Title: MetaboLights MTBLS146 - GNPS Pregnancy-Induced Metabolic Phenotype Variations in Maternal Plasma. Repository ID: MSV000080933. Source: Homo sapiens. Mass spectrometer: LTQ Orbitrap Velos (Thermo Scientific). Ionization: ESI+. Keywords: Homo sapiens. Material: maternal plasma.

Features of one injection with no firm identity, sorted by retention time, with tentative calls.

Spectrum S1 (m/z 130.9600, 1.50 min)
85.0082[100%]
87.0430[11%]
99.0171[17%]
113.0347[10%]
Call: Reads as inorganic or metal-containing ion. A better scan would help confirm this. Confidence 0.78.

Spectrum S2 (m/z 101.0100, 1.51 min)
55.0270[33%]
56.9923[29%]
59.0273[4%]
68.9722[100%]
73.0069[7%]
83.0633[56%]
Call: Reads as inorganic or metal-containing ion. A better scan would help confirm this. Confidence 0.78.

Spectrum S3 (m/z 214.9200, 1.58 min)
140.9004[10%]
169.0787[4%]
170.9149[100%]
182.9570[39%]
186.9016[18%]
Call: Reads as inorganic or metal-containing ion. A better scan would help confirm this. Confidence 0.78.
